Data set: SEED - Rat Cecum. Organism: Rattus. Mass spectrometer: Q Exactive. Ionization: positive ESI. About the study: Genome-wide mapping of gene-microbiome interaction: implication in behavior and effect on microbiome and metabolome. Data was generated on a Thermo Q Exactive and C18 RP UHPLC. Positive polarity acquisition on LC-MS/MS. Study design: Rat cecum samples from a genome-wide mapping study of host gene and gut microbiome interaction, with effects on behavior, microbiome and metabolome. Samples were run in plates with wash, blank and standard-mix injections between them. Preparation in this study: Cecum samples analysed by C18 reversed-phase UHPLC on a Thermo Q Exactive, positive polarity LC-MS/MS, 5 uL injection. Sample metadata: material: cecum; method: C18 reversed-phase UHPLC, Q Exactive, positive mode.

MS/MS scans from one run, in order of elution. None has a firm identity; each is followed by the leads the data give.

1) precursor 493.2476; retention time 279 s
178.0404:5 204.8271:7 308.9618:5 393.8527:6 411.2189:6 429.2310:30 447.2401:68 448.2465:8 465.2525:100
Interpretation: Losses from the precursor: CO to 465.2525, CH2O2 + H2O to 429.2310. No formula scored well. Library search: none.

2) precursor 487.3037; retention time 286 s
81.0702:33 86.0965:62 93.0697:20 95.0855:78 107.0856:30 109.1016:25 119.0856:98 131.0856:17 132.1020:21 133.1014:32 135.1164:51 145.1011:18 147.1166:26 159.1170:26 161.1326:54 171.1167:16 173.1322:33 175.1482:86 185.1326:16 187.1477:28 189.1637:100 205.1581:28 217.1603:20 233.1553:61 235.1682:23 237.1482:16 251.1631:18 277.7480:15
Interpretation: By mass alone: 173.1322 C13H17+, 171.1167 C13H15+, 161.1326 C12H17+, 159.1170 C12H15+, 147.1166 C11H15+, 145.1011 C11H13+, 135.1164 C10H15+, 133.1014 C10H13+, 132.1020 C6H14NO2+, 131.0856 C10H11+, 119.0856 C9H11+, 109.1016 C8H13+, 107.0856 C8H11+, 95.0855 C7H11+, 93.0697 C7H9+, 86.0965 C5H12N+, 81.0702 C6H9+. No formula scored well. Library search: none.

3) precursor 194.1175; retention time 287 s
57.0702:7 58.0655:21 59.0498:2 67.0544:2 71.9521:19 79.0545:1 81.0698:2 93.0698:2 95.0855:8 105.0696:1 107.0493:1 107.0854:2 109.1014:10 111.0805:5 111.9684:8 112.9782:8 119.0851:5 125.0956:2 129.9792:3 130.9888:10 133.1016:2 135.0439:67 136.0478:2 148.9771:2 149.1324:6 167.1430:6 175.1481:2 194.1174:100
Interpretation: Ion C11H16NO2+, likely [M]+ of C11H16NO2; structure open. Estimated probability 0.77.
Possible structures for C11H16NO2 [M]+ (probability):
(4-carboxyphenyl)methyl-trimethylazanium, C[N+](C)(C)Cc1ccc(C(=O)O)cc1 0.48
(3-carboxyphenyl)methyl-trimethylazanium, C[N+](C)(C)Cc1cccc(C(=O)O)c1 0.03
not listed 0.49
Peak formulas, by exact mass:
m/z 57.0702 C4H9+
m/z 58.0655 C3H8N+
m/z 95.0855 C7H11+
m/z 109.1014 C8H13+
m/z 111.0805 C7H11O+
m/z 119.0851 C9H11+
m/z 135.0439 C8H7O2+
m/z 194.1174 precursor

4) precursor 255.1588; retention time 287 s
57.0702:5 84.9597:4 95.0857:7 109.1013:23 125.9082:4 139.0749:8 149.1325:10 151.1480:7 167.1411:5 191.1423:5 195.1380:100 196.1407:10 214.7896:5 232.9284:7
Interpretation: Ion C14H23O4+, likely [M+H]+ of C14H22O4; structure open. Estimated probability 0.89.
Peak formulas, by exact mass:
m/z 57.0702 C4H9+
m/z 95.0857 C7H11+
m/z 109.1013 C8H13+
m/z 139.0749 C8H11O2+
m/z 149.1325 C11H17+
m/z 151.1480 C11H19+
m/z 191.1423 C13H19O+
m/z 195.1380 C12H19O2+

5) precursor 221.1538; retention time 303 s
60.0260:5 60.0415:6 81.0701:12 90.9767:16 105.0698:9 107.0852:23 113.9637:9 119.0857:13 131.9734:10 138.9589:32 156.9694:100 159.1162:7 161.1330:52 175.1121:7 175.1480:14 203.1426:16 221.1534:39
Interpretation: Best ion formula, uncertain: C14H21O2+.

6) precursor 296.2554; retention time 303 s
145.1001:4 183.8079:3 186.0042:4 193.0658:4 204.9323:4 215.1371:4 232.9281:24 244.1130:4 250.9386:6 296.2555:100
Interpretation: Composition C16H35NNaO2+; not identified further. Another ion of the same compound would help confirm this.

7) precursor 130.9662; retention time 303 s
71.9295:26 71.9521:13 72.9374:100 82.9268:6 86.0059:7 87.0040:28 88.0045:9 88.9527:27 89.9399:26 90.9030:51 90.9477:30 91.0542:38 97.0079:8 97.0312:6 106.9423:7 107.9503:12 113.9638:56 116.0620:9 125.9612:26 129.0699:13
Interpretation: Likely inorganic or metal-containing ion. Estimated probability 0.80.

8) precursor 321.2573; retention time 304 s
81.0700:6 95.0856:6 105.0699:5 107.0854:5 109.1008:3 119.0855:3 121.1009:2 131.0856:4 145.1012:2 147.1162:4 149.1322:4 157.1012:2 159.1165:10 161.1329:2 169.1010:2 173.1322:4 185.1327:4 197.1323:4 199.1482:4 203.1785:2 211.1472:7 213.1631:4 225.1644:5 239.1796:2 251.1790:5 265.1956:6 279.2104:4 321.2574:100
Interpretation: Best ion formula, uncertain: C24H33+. This scan alone may not settle the call. Estimated probability 0.74.
Peak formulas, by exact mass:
m/z 81.0700 C6H9+
m/z 95.0856 C7H11+
m/z 105.0699 C8H9+
m/z 107.0854 C8H11+
m/z 109.1008 C8H13+
m/z 119.0855 C9H11+
m/z 121.1009 C9H13+
m/z 131.0856 C10H11+
m/z 145.1012 C11H13+
m/z 147.1162 C11H15+
m/z 149.1322 C11H17+
m/z 157.1012 C12H13+
m/z 159.1165 C12H15+
m/z 161.1329 C12H17+
m/z 169.1010 C13H13+
m/z 173.1322 C13H17+
m/z 185.1327 C14H17+
m/z 197.1323 C15H17+
m/z 199.1482 C15H19+
m/z 203.1785 C15H23+
m/z 211.1472 C16H19+
m/z 213.1631 C16H21+
m/z 225.1644 C17H21+
m/z 239.1796 C18H23+
m/z 251.1790 C19H23+
m/z 265.1956 C20H25+
m/z 279.2104 C21H27+
m/z 321.2574 precursor

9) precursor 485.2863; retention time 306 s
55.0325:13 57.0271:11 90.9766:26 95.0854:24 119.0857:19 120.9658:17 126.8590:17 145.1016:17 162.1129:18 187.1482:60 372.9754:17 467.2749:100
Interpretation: Losses from the precursor: H2O to 467.2749. By mass alone: 162.1129 C7H16NO3+, 145.1016 C11H13+, 119.0857 C9H11+, 95.0854 C7H11+. Candidate ion formulas, none certain: C24H41N2O8+ 0.44. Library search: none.

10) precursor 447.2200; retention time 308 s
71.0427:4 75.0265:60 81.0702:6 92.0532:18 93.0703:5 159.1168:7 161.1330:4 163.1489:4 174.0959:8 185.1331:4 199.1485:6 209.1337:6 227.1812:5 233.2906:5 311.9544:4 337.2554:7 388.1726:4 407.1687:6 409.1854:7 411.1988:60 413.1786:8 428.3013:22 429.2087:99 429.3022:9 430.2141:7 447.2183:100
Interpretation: Losses from the precursor: H2O to 429.2087, 2 H2O to 411.1988. By mass alone: 159.1168 C12H15+, 81.0702 C6H9+. Candidate ion formulas, none certain: C25H35O5S+ 0.38. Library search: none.

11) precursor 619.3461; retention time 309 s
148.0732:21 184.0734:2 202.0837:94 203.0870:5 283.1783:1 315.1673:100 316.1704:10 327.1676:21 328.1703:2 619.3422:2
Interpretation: Likely Stercobilinogen, CCC1C(=O)NC(Cc2[nH]c(Cc3[nH]c(CC4NC(=O)C(C)C4CC)c(C)c3CCC(=O)O)c(CCC(=O)O)c2C)C1C (C33H48N4O6, [M+Na]+). Estimated probability 0.77.
Possible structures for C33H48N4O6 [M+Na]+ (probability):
Stercobilinogen, CCC1C(=O)NC(Cc2[nH]c(Cc3[nH]c(CC4NC(=O)C(C)C4CC)c(C)c3CCC(=O)O)c(CCC(=O)O)c2C)C1C 0.77
not listed 0.23
Peak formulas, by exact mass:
m/z 148.0732 C7H11NNaO+
m/z 202.0837 C10H13NNaO2+
m/z 619.3422 precursor

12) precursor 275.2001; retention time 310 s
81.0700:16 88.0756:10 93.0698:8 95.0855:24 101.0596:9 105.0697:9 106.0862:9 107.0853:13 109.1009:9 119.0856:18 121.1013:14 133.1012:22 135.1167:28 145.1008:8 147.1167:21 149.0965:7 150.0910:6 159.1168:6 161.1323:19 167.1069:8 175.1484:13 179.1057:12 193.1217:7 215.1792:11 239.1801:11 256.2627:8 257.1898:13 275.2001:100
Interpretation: Losses from the precursor: H2O to 257.1898, 2 H2O to 239.1801, C2H4O2 to 215.1792. By mass alone: 167.1069 C10H15O2+, 161.1323 C12H17+, 159.1168 C12H15+, 149.0965 C10H13O+, 147.1167 C11H15+, 145.1008 C11H13+, 135.1167 C10H15+, 133.1012 C10H13+, 121.1013 C9H13+, 119.0856 C9H11+, 109.1009 C8H13+, 107.0853 C8H11+, 105.0697 C8H9+, 101.0596 C5H9O2+, 95.0855 C7H11+, 93.0698 C7H9+, 81.0700 C6H9+. No formula scored well. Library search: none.

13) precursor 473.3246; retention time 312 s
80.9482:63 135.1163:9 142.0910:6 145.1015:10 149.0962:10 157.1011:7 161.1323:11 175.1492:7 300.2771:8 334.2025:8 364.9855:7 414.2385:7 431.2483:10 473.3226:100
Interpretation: By mass alone: 161.1323 C12H17+, 157.1011 C12H13+, 149.0962 C10H13O+, 145.1015 C11H13+, 135.1163 C10H15+. No formula scored well. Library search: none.

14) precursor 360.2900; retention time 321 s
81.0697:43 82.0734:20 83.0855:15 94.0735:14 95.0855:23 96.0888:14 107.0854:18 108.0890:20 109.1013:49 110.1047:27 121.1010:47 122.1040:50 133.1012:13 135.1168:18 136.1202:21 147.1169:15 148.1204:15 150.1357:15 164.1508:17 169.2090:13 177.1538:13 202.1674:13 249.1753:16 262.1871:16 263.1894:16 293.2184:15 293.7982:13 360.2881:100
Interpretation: Best ion formula, uncertain: C23H38NO2+. Another ion of the same compound would help confirm this.

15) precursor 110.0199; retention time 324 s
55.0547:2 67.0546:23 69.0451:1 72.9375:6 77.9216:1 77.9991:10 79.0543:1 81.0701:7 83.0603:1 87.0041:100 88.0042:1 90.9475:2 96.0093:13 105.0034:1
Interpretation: Probably not a sample metabolite as such: magnesium adduct ion, MgC2H4N3O+. This scan alone may not settle the call. Estimated probability 0.90.

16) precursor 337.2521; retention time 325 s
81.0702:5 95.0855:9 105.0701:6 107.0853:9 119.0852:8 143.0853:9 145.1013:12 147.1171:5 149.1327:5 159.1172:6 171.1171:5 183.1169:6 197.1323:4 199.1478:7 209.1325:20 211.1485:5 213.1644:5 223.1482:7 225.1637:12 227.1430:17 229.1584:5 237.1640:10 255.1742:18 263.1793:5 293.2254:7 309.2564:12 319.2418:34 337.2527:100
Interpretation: Best ion formula, uncertain: C24H33O+. This scan alone may not settle the call. Estimated probability 0.89.
Peak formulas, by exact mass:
m/z 81.0702 C6H9+
m/z 95.0855 C7H11+
m/z 105.0701 C8H9+
m/z 107.0853 C8H11+
m/z 119.0852 C9H11+
m/z 143.0853 C11H11+
m/z 145.1013 C11H13+
m/z 147.1171 C11H15+
m/z 149.1327 C11H17+
m/z 159.1172 C12H15+
m/z 171.1171 C13H15+
m/z 183.1169 C14H15+
m/z 197.1323 C15H17+
m/z 199.1478 C15H19+
m/z 209.1325 C16H17+
m/z 211.1485 C16H19+
m/z 213.1644 C16H21+
m/z 223.1482 C17H19+
m/z 225.1637 C17H21+
m/z 227.1430 C16H19O+
m/z 229.1584 C16H21O+
m/z 237.1640 C18H21+
m/z 255.1742 C18H23O+
m/z 263.1793 C20H23+
m/z 293.2254 C22H29+
m/z 309.2564 C23H33+
m/z 319.2418 C24H31+
m/z 337.2527 precursor

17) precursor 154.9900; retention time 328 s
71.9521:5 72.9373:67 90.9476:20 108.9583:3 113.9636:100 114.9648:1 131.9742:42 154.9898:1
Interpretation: Likely inorganic or metal-containing ion. Estimated probability 0.80.

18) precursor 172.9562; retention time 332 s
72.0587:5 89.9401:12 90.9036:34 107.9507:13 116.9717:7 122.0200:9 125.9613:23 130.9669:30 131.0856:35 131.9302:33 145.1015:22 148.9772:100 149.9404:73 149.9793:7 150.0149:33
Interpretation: Likely inorganic or metal-containing ion. Estimated probability 0.80.

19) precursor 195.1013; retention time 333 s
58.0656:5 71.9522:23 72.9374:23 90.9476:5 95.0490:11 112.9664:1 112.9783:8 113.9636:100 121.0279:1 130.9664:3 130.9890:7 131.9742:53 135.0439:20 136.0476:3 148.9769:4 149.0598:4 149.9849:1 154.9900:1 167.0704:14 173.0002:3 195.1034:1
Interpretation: Ion C11H15O3+, likely [M+H]+ of C11H14O3; structure open. Some main peaks are unassigned, so the spectrum may be mixed.
